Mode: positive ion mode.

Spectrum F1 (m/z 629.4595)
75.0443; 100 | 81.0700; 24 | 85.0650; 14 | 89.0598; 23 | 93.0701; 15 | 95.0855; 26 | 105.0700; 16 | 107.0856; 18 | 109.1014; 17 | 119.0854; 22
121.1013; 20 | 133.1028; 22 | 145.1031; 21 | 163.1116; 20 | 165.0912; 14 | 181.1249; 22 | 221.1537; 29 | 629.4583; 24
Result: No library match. No formula scored well. Small ions: 95.0855 C7H11+, 81.0700 C6H9+, 75.0443 C3H7O2+. Elutes at 343 s.

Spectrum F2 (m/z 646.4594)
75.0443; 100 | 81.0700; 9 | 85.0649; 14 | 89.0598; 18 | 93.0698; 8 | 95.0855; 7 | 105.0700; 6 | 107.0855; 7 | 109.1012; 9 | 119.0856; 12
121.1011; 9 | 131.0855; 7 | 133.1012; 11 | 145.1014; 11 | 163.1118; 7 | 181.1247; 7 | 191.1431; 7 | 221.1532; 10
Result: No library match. Candidate ion formulas, none certain: C38H65NO5P+ 0.23. Small ions: 89.0598 C4H9O2+, 85.0649 C5H9O+, 75.0443 C3H7O2+. Often a marker: 89.0598 (polyethylene glycol unit); isomers are possible. Elutes at 344 s.

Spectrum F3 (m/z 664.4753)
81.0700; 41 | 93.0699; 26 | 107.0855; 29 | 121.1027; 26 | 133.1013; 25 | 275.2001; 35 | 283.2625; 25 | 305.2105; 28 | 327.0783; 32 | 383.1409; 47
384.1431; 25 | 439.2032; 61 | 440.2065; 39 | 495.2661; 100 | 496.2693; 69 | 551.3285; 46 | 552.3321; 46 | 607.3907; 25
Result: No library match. No formula scored well. Small ions: 107.0855 C8H11+, 93.0699 C7H9+, 81.0700 C6H9+. Elutes at 344 s.

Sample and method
Source: Zea mays with Bacillus subtilis
Acquired on: Q-Exactive
Preparation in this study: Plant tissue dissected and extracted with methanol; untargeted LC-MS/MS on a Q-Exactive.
Treatment: Bacillus subtilis inoculation
Extract: methanol
Material: corn plant tissue
Title: Corn-Bacillus Interaction V
